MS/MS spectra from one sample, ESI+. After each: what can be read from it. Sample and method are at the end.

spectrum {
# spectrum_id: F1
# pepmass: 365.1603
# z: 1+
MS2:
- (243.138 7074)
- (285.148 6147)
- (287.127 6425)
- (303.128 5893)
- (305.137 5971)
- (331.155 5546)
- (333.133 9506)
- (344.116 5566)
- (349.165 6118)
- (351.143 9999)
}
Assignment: Ion C19H25O7+, likely [M+H]+ of C19H24O7; structure open. Eluted at 313 s.
Fragment ions: 243.138 = C16H19O2+; 285.148 = C18H21O3+; 287.127 = C17H19O4+; 305.137 = C17H21O5+; 333.133 = C18H21O6+; 351.143 = C18H23O7+

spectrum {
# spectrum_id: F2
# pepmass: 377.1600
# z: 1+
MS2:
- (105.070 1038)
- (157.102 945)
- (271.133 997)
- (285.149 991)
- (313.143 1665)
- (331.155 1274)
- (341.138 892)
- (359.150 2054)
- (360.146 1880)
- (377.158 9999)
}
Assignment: Ion C20H25O7+, likely [M+H]+ of C20H24O7; structure open. Eluted at 314 s.
Fragment ions: 105.070 = C8H9+; 157.102 = C12H13+; 271.133 = C17H19O3+; 285.149 = C18H21O3+; 313.143 = C19H21O4+; 331.155 = C19H23O5+; 341.138 = C20H21O5+; 359.150 = C20H23O6+; 377.158 = precursor

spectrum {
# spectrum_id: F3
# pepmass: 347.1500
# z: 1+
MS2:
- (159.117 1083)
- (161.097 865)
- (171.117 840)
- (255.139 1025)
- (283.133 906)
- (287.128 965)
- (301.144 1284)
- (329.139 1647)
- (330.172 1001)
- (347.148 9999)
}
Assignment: Ion C19H23O6+, likely [M+H]+ of C19H22O6; structure open. Eluted at 321 s.
Fragment ions: 159.117 = C12H15+; 161.097 = C11H13O+; 171.117 = C13H15+; 255.139 = C17H19O2+; 283.133 = C18H19O3+; 287.128 = C17H19O4+; 301.144 = C18H21O4+; 329.139 = C19H21O5+; 347.148 = precursor

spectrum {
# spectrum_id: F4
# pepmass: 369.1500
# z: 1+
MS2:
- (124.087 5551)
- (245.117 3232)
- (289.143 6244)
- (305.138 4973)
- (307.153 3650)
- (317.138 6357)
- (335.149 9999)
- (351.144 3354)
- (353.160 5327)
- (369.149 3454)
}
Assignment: Formula: undetermined. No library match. Eluted at 315 s.

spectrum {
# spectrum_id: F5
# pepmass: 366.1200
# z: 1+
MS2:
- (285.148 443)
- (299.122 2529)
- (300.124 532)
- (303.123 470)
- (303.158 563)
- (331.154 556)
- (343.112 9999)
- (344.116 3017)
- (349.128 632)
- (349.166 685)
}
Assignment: Reads as metal adduct ion. Eluted at 327 s.

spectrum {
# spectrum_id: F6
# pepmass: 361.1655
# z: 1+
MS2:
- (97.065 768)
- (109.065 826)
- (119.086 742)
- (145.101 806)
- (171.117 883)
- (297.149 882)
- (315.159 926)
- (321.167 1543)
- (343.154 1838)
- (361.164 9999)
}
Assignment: Ion C20H25O6+, likely [M+H]+ of C20H24O6; structure open. Eluted at 321 s.
Fragment ions: 97.065 = C6H9O+; 109.065 = C7H9O+; 119.086 = C9H11+; 145.101 = C11H13+; 171.117 = C13H15+; 297.149 = C19H21O3+; 315.159 = C19H23O4+; 343.154 = C20H23O5+; 361.164 = precursor

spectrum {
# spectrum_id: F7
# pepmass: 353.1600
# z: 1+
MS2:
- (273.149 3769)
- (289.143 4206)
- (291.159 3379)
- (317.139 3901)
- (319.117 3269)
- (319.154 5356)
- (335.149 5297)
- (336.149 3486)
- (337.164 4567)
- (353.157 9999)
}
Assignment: Reads as calcium adduct ion (CaC12H29N2O7+). Eluted at 312 s.

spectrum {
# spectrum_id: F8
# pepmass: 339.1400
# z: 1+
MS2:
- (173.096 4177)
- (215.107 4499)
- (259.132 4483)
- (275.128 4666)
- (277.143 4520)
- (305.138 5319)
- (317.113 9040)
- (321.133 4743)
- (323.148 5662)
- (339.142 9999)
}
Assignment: Formula: undetermined. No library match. Eluted at 315 s.

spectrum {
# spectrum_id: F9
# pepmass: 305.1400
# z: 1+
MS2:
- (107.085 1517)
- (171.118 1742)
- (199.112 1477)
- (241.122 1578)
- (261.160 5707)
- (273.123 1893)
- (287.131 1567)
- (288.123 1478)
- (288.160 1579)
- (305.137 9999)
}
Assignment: Best ion formula, uncertain: C17H21O5+. A better scan would help confirm this. Eluted at 315 s.
Fragment ions: 107.085 = C8H11+; 171.118 = C13H15+; 199.112 = C14H15O+; 241.122 = C16H17O2+; 305.137 = precursor

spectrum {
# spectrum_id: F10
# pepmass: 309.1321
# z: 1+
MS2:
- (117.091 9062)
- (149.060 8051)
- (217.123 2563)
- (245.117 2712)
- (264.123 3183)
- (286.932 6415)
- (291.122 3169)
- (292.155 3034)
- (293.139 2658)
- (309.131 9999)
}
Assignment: Best ion formula, uncertain: C16H21O6+. Eluted at 319 s.
Fragment ions: 117.091 = C6H13O2+; 149.060 = C9H9O2+; 217.123 = C14H17O2+; 245.117 = C15H17O3+; 291.122 = C16H19O5+; 309.131 = precursor

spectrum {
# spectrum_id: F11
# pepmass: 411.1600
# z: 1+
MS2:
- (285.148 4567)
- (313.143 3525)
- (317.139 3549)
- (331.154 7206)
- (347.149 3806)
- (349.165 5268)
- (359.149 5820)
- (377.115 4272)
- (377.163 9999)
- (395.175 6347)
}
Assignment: Reads as calcium adduct ion (CaC15H33NO7S+). Eluted at 310 s.

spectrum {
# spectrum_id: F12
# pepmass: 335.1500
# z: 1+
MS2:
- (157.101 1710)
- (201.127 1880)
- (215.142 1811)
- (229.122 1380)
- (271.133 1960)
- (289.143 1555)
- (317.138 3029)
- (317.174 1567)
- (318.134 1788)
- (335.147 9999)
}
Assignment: Ion C18H23O6+, likely [M+H]+ of C18H22O6; structure open. Eluted at 315 s.
Fragment ions: 157.101 = C12H13+; 201.127 = C14H17O+; 215.142 = C15H19O+; 229.122 = C15H17O2+; 271.133 = C17H19O3+; 289.143 = C17H21O4+; 317.138 = C18H21O5+; 335.147 = precursor

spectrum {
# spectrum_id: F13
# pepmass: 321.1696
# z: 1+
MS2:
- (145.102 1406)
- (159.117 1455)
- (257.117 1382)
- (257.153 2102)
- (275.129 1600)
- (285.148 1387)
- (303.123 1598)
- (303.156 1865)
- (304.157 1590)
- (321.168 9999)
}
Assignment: Ion C18H25O5+, likely [M+H]+ of C18H24O5; structure open. Eluted at 320 s.
Fragment ions: 145.102 = C11H13+; 159.117 = C12H15+; 257.117 = C16H17O3+; 257.153 = C17H21O2+; 275.129 = C16H19O4+; 285.148 = C18H21O3+; 321.168 = precursor

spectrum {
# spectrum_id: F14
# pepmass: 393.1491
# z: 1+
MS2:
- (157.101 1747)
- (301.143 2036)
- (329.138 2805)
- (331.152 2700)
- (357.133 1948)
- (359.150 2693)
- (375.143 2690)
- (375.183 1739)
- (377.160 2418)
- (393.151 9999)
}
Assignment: Reads as metal adduct ion. Eluted at 322 s.

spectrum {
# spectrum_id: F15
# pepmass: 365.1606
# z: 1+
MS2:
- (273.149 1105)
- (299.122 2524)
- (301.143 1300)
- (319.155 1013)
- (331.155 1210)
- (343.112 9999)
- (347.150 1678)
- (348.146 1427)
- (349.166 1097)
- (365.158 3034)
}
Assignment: Best ion formula, uncertain: C19H25O7+. Eluted at 318 s.

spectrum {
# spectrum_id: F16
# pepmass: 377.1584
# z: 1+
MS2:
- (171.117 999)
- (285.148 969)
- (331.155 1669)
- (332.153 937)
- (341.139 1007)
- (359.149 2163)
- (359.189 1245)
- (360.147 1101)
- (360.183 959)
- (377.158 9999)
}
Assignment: Ion C20H25O7+, likely [M+H]+ of C20H24O7; structure open. Eluted at 326 s.
Ranked candidates for C20H24O7 [M+H]+: Ailanthone, C=C1C(O)C2(O)OCC34C(CC5C(C)=CC(=O)C(O)C5(C)C23)OC(=O)CC14 0.15; Shinjudilactone, CC1=CC(=O)C(O)C2(C)C1CC1OC(=O)CC3C(C)C4(O)C(=O)OCC13C42 0.09; other 0.76
Fragment ions: 171.117 = C13H15+; 285.148 = C18H21O3+; 331.155 = C19H23O5+; 341.139 = C20H21O5+; 359.149 = C20H23O6+; 377.158 = precursor

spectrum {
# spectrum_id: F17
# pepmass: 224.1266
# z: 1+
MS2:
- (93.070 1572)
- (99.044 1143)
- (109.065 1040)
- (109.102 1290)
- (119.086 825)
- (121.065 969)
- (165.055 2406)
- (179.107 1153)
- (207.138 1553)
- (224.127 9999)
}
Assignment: Best ion formula, uncertain: C12H18NO3+. A better scan would help confirm this. Eluted at 319 s.
Fragment ions: 93.070 = C7H9+; 99.044 = C5H7O2+; 109.065 = C7H9O+; 109.102 = C8H13+; 119.086 = C9H11+; 121.065 = C8H9O+; 165.055 = C9H9O3+; 179.107 = C11H15O2+; 224.127 = precursor

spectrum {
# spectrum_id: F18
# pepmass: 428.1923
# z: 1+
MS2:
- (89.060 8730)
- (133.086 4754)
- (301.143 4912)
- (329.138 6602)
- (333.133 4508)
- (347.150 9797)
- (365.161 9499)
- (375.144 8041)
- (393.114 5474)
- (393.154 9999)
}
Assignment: Ion C20H30NO9+, likely [M+NH4]+ of C20H26O9; structure open. Eluted at 311 s.
Fragment ions: 89.060 = C4H9O2+; 133.086 = C6H13O3+; 301.143 = C18H21O4+; 329.138 = C19H21O5+; 333.133 = C18H21O6+; 347.150 = C19H23O6+; 365.161 = C19H25O7+; 375.144 = C20H23O7+; 393.154 = C20H25O8+

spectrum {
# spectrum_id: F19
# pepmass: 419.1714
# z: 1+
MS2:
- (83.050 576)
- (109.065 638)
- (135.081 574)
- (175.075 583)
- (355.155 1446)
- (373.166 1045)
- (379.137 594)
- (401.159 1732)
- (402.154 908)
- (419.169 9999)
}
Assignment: Best ion formula, uncertain: C22H27O8+. Eluted at 319 s.
Fragment ions: 83.050 = C5H7O+; 109.065 = C7H9O+; 135.081 = C9H11O+; 175.075 = C11H11O2+; 355.155 = C21H23O5+; 373.166 = C21H25O6+; 379.137 = C19H23O8+; 401.159 = C22H25O7+; 419.169 = precursor

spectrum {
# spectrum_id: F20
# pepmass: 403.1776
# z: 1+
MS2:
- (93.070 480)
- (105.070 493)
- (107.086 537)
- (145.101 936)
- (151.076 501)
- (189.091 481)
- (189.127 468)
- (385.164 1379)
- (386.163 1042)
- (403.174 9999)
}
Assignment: Best ion formula, uncertain: C22H27O7+. A better scan would help confirm this. Eluted at 323 s.
Fragment ions: 93.070 = C7H9+; 105.070 = C8H9+; 107.086 = C8H11+; 145.101 = C11H13+; 151.076 = C9H11O2+; 189.091 = C12H13O2+; 189.127 = C13H17O+; 385.164 = C22H25O6+; 403.174 = precursor

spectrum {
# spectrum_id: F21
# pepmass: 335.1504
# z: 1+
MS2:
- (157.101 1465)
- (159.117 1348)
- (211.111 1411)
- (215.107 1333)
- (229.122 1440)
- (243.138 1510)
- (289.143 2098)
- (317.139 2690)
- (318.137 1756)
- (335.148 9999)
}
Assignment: Ion C18H23O6+, likely [M+H]+ of C18H22O6; structure open. Eluted at 322 s.
Fragment ions: 157.101 = C12H13+; 159.117 = C12H15+; 211.111 = C15H15O+; 215.107 = C14H15O2+; 229.122 = C15H17O2+; 243.138 = C16H19O2+; 289.143 = C17H21O4+; 317.139 = C18H21O5+; 335.148 = precursor

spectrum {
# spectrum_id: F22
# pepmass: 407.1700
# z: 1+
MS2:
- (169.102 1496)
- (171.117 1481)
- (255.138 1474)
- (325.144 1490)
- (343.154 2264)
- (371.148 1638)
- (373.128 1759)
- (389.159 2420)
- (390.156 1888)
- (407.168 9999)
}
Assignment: Best ion formula, uncertain: C21H27O8+. Eluted at 325 s.
Fragment ions: 169.102 = C13H13+; 171.117 = C13H15+; 255.138 = C17H19O2+; 325.144 = C20H21O4+; 343.154 = C20H23O5+; 371.148 = C21H23O6+; 373.128 = C20H21O7+; 389.159 = C21H25O7+; 407.168 = precursor

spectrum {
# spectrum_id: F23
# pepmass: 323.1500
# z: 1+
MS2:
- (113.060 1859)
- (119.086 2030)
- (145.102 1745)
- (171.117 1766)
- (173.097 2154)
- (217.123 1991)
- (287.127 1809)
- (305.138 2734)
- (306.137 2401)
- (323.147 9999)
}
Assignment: Reads as calcium adduct ion (CaC14H28O4Na+). Eluted at 313 s.

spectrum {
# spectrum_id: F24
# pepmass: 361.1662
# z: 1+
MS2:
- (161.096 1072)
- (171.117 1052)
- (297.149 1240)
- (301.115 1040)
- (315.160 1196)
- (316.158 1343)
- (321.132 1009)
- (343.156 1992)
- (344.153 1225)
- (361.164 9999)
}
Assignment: Best ion formula, uncertain: C20H25O6+. Eluted at 315 s.
Fragment ions: 161.096 = C11H13O+; 171.117 = C13H15+; 297.149 = C19H21O3+; 315.160 = C19H23O4+; 321.132 = C17H21O6+; 343.156 = C20H23O5+; 361.164 = precursor

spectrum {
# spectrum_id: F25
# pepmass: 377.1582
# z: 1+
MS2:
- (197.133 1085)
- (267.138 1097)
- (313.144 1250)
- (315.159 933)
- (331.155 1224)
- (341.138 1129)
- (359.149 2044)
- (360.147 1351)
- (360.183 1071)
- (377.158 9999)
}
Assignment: Ion C20H25O7+, likely [M+H]+ of C20H24O7; structure open. Eluted at 320 s.
Fragment ions: 197.133 = C15H17+; 267.138 = C18H19O2+; 313.144 = C19H21O4+; 315.159 = C19H23O4+; 331.155 = C19H23O5+; 341.138 = C20H21O5+; 359.149 = C20H23O6+; 377.158 = precursor

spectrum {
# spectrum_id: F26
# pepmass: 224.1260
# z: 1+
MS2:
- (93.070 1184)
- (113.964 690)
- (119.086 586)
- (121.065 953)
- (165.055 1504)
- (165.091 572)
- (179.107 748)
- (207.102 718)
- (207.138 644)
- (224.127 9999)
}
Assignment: Ion C10H19NNaO3+, likely [M+Na]+ of C10H19NO3; structure open. Class: Fatty Acyls. This ion alone may not settle the call. Eluted at 325 s.
Fragment ions: 93.070 = C7H9+; 119.086 = C9H11+; 121.065 = C8H9O+; 165.091 = C10H13O2+; 224.127 = precursor

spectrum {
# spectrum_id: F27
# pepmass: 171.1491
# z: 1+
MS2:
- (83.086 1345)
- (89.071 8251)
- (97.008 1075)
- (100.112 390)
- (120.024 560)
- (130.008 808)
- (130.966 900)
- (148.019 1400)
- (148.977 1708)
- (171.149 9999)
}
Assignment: Ion C9H19N2O+, likely [M+H]+ of C9H18N2O; structure open. A better scan would help confirm this. Eluted at 324 s.
Ranked candidates for C9H18N2O [M+H]+: 2-amino-N-cyclohexylpropanamide, CC(N)C(=O)NC1CCCCC1 0.16; 1-Cyclohexyl-3-ethylurea, CCNC(=O)NC1CCCCC1 0.06; other 0.78
Fragment ions: 83.086 = C6H11+; 89.071 = C3H9N2O+; 100.112 = C6H14N+; 171.149 = precursor

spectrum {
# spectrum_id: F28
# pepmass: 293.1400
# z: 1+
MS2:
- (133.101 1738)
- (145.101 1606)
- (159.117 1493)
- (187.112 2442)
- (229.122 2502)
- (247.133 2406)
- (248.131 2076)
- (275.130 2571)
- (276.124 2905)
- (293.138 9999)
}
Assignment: Composition C16H21O5+; not identified further. Eluted at 311 s.
Fragment ions: 133.101 = C10H13+; 145.101 = C11H13+; 159.117 = C12H15+; 187.112 = C13H15O+; 229.122 = C15H17O2+; 247.133 = C15H19O3+; 293.138 = precursor

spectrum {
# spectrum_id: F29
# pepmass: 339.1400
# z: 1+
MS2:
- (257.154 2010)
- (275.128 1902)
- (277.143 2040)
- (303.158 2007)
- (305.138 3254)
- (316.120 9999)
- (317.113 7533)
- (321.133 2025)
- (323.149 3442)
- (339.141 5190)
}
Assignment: Formula: undetermined. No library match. Eluted at 327 s.

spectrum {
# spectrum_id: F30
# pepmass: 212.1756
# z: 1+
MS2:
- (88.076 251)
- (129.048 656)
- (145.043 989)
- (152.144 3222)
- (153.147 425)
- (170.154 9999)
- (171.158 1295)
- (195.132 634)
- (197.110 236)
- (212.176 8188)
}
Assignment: Ion C11H22N3O+, likely [M+H]+ of C11H21N3O; structure open. A better scan would help confirm this. Eluted at 311 s.
Fragment ions: 152.144 = C10H18N+; 170.154 = C10H20NO+; 212.176 = precursor

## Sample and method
Source given for the study: environmental samples
MS platform: Q Exactive
Preparation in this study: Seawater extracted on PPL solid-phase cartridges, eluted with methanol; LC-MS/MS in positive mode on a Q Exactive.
Material: seawater dissolved organic matter
Extract: PPL solid-phase extraction
Method: positive mode
Project: Marine DOM Hawaii K-Bay Survey
Repository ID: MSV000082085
